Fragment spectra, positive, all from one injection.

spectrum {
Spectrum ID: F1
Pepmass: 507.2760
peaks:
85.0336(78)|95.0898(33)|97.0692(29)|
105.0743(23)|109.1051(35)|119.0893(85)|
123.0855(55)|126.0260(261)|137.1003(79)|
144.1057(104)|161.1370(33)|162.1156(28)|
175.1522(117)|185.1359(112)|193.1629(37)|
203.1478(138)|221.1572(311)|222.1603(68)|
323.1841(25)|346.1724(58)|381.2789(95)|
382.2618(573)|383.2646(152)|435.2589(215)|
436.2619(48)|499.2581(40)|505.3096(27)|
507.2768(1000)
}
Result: Peaks explained: 435.2589 C20H39N2O6S+, 221.1572 C11H25O2S+. Best ion formula, uncertain: C23H43N2O8S+. Estimated probability 0.51. Retention time: 4.2 min.

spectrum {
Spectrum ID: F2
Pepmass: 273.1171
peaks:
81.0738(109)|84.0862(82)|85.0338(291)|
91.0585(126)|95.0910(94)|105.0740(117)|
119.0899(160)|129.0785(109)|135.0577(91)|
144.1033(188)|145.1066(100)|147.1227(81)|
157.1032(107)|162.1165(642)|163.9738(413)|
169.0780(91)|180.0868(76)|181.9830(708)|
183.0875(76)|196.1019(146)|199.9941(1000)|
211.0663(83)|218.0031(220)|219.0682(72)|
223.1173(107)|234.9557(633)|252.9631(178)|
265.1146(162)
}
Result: No confident match or formula. Retention time: 4.2 min.

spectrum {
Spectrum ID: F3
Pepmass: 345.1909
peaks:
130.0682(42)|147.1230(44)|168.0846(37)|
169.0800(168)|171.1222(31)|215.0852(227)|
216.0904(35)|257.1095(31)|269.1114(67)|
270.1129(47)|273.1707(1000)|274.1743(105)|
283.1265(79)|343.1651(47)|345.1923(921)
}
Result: Ion C15H30NaO7+, likely [M+Na]+ of C15H30O7; structure open. This scan alone may not settle the call. Estimated probability 0.84. Retention time: 4.2 min.
Chance of each structure for C15H30O7 [M+Na]+: CCCCOCCOCCOCCOCCOCCC(=O)O (39%); CC(O)COC(C)COC(C)COC(C)COCCC(=O)O (7%); none of these (54%)

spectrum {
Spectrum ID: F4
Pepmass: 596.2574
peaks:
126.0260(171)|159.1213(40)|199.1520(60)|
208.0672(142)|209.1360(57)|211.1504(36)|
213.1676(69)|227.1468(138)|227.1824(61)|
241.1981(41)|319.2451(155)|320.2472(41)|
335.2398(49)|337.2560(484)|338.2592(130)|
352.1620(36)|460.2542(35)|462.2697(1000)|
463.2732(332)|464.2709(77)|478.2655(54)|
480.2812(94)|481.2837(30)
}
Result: [M+H]+ of C26H45NO10S2; a weak lead is 3-Sulfocholyltaurine, CC(CCC(=O)NCCS(=O)(=O)O)C1CCC2C3C(O)CC4CC(OS(=O)(=O)O)CCC4(C)C3CC(O)C12C or something close to it. Class: Steroids and steroid derivatives. Estimated probability 0.53. Retention time: 4.2 min.
Chance of each structure for C26H45NO10S2 [M+H]+: 3-Sulfocholyltaurine, CC(CCC(=O)NCCS(=O)(=O)O)C1CCC2C3C(O)CC4CC(OS(=O)(=O)O)CCC4(C)C3CC(O)C12C (40%); CC(CCC(=O)NCCS(=O)(=O)O)C1CCC2C3C(OS(=O)(=O)O)CC4CC(O)CCC4(C)C3CC(O)C12C (13%); CC(CCC(=O)NCCS(=O)(=O)O)C1CCC2C3C(OS(=O)(=O)O)C(O)C4CC(O)CCC4(C)C3CCC12C (6%); none of these (41%)

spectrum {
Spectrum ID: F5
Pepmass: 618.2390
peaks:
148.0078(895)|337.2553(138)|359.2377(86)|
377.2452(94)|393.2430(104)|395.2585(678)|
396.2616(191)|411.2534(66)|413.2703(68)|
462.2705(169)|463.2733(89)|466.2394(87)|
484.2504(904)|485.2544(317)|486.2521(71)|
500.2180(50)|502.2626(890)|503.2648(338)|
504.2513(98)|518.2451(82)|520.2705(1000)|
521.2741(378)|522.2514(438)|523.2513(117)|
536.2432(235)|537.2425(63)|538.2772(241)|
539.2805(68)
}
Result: Fragment formulas: 523.2513 C25H40NaO10+, 504.2513 C24H42NO6S2+, 148.0078 C4H6NO3S+. The ion is C26H45NNaO10S2+. Class: Steroids and steroid derivatives. Estimated probability 0.99. Retention time: 4.3 min.

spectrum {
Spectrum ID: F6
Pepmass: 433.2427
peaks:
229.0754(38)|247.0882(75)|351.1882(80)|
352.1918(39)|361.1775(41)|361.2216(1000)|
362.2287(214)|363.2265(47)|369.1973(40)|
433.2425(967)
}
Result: Ion C19H38NaO9+, likely [M+Na]+ of C19H38O9; structure open. Estimated probability 0.71. Retention time: 4.3 min.
Chance of each structure for C19H38O9 [M+Na]+: CCCCOCCOCCOCCOCCOCCOCCOCCC(=O)O (23%); none of these (77%)

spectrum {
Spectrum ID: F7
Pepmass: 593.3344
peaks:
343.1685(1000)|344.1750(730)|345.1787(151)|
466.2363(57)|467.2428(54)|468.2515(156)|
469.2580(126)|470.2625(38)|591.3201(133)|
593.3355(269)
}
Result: Fragment formulas: 469.2580 C28H37O6+, 468.2515 C26H34N3O5+, 467.2428 C28H35O6+. Ion C33H45N4O6+, likely [M+H]+ of C33H44N4O6; structure open. Class: Tetrapyrroles and derivatives. Estimated probability 0.88. Retention time: 4.4 min.
Chance of each structure for C33H44N4O6 [M+H]+: CCC1=C(C)C(=O)NC1CC1=NC(=Cc2[nH]c(CC3NC(=O)C(CC)C3C)c(C)c2CCC(=O)O)C(CCC(=O)O)=C1C (in silico) (12%); CCC=C(C)C(Cc1[nH]c(C=C2N=C(CC3NC(=O)C(C)=C3CC)C(C)=C2CCC(=O)O)c(CCC(=O)O)c1C)NC=O (4%); none of these (84%)

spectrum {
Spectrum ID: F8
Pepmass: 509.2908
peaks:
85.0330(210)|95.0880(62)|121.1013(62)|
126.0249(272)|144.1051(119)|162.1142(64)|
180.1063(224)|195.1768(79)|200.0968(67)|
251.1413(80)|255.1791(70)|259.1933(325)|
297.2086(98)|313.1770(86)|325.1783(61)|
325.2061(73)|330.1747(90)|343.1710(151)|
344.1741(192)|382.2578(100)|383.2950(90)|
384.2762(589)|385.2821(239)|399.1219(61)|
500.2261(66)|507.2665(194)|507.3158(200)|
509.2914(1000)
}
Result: Ion C23H45N2O8S+, likely [M+H]+ of C23H44N2O8S; structure open. This scan alone may not settle the call. Estimated probability 0.88. Retention time: 4.4 min.
Chance of each structure for C23H44N2O8S [M+H]+: C[N+](C)(C)CC(CC(=O)[O-])OC(=O)CCCCCCCCCCCCC(=O)NCCS(=O)(=O)O (in silico) (18%); none of these (82%)

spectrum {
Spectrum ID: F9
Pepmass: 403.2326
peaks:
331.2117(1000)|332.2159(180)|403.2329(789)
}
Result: Ion C18H36NaO8+, likely [M+Na]+ of C18H36O8; structure open. Estimated probability 0.85. Retention time: 4.4 min.
Chance of each structure for C18H36O8 [M+Na]+: CC(O)COC(C)COC(C)COC(C)COC(C)COCCC(=O)O (30%); CCC(C)COCCOCCOCCOCCOCCOCCC(=O)O (12%); CC(O)COC(C)COC(C)COC(C)COC(C)COC(C)C(=O)O (in silico) (3%); none of these (55%)

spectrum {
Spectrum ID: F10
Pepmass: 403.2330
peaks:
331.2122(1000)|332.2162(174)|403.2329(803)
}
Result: Ion C18H36NaO8+, likely [M+Na]+ of C18H36O8; structure open. Estimated probability 0.85. Retention time: 4.4 min.
Chance of each structure for C18H36O8 [M+Na]+: CC(O)COC(C)COC(C)COC(C)COC(C)COCCC(=O)O (30%); CCC(C)COCCOCCOCCOCCOCCOCCC(=O)O (12%); CC(O)COC(C)COC(C)COC(C)COC(C)COC(C)C(=O)O (in silico) (3%); none of these (55%)

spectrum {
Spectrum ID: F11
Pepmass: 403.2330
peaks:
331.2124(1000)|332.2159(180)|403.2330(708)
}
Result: Ion C18H36NaO8+, likely [M+Na]+ of C18H36O8; structure open. Estimated probability 0.85. Retention time: 4.4 min.
Chance of each structure for C18H36O8 [M+Na]+: CC(O)COC(C)COC(C)COC(C)COC(C)COCCC(=O)O (30%); CCC(C)COCCOCCOCCOCCOCCOCCC(=O)O (12%); CC(O)COC(C)COC(C)COC(C)COC(C)COC(C)C(=O)O (in silico) (3%); none of these (55%)

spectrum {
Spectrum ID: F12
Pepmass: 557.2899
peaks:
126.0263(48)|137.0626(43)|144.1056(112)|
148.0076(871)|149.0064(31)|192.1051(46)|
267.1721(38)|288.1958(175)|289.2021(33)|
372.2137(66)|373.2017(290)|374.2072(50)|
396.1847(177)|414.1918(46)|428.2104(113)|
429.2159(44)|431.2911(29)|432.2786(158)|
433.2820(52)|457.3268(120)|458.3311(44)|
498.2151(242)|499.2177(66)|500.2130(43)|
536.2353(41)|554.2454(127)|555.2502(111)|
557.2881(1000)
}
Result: Neutral losses: C3H9N to 498.2151. Best ion formula, uncertain: C25H46N2NaO8S+. Another ion of the same compound would help confirm this. Estimated probability 0.59. Retention time: 4.6 min.

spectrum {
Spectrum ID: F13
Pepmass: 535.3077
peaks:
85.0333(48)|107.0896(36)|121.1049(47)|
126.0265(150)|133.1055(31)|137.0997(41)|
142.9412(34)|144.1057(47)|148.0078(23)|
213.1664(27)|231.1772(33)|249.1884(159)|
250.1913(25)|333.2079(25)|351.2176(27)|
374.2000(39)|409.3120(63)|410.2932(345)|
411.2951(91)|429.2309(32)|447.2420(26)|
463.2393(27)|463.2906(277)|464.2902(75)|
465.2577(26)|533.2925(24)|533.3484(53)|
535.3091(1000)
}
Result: Best ion formula, uncertain: C25H47N2O8S+. Estimated probability 0.64. Retention time: 4.7 min.
Chance of each structure for C25H46N2O8S [M+H]+: C[N+](C)(C)CC(CC(=O)[O-])OC(=O)CCCCCCCC=CCCCCCC(=O)NCCS(=O)(=O)O (in silico) (22%); none of these (78%)

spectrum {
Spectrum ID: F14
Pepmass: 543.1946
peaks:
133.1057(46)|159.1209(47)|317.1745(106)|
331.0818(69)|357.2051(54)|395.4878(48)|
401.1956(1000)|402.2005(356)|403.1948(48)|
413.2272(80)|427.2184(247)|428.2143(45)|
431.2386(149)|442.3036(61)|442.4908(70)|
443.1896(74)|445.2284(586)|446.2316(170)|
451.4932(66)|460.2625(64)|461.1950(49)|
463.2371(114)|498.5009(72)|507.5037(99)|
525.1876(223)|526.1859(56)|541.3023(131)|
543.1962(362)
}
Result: Neutral losses: H2O to 525.1876, SO3 to 463.2371. Tentative formulas, best first: C29H32N2NaO5S+ (score 0.22, explains 72%). Retention time: 4.7 min.

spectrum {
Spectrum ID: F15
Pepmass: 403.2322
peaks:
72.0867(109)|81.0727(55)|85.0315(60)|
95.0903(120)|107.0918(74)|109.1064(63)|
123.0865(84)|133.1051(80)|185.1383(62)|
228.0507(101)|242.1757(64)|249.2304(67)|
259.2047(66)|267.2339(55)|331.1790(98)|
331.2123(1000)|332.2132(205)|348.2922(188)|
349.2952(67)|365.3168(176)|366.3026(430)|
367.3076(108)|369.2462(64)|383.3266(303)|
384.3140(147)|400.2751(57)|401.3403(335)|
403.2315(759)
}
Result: Best ion formula, uncertain: C18H36NaO8+. This scan alone may not settle the call. Some main peaks are unassigned, so the spectrum may be mixed. Retention time: 4.7 min.

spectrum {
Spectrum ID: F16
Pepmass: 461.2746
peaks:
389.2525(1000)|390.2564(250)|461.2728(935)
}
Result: Ion C21H42NaO9+, likely [M+Na]+ of C21H42O9; structure open. This scan alone may not settle the call. Estimated probability 0.90. Retention time: 4.7 min.
Chance of each structure for C21H42O9 [M+Na]+: CCCCCCOCCOCCOCCOCCOCCOCCOCCC(=O)O (31%); CC(O)COC(C)COC(C)COC(C)COC(C)COC(C)COCCC(=O)O (14%); none of these (55%)

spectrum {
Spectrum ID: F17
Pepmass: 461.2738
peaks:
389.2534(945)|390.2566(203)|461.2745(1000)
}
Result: Ion C21H42NaO9+, likely [M+Na]+ of C21H42O9; structure open. Estimated probability 0.78. Retention time: 4.8 min.
Chance of each structure for C21H42O9 [M+Na]+: CC(O)COC(C)COC(C)COC(C)COC(C)COC(C)COCCC(=O)O (24%); CC(O)COC(C)COC(C)COC(C)COC(C)COC(C)COC(C)C(=O)O (in silico) (11%); none of these (65%)

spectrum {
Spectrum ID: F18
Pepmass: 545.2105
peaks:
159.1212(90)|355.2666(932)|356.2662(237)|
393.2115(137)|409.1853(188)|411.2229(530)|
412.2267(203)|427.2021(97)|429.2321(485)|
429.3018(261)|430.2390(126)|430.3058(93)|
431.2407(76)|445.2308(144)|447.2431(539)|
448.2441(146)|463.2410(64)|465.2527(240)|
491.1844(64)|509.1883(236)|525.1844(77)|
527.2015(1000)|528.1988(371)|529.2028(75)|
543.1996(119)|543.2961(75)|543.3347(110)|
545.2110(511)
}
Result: Neutral losses: H2O to 527.2015, 2 H2O to 509.1883, SO3 to 465.2527. Retention time: 4.8 min.

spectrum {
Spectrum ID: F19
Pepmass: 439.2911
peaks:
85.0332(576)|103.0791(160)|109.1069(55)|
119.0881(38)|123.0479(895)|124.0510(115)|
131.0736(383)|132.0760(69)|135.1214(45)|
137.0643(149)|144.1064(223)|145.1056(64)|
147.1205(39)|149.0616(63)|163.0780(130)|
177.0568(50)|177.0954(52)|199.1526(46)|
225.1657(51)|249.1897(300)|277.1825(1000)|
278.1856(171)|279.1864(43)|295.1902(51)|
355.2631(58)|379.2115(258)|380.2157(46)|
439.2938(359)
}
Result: Best ion formula, uncertain: C21H43O9+. Another ion of the same compound would help confirm this. Some main peaks are unassigned, so the spectrum may be mixed. Retention time: 4.8 min.

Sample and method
Source: Mus musculus
Instrument: impact
This injection: health: Chagas disease (infected); time: day 21 post-infection; latitude and longitude as deposited: 32.84 N, 117.26 W; material: feces; treatment: Trypanosoma cruzi infection (CL+Luc); method: LC-MS C18 positive ESI, maXis Impact; infection phase: post; extract: 50% methanol
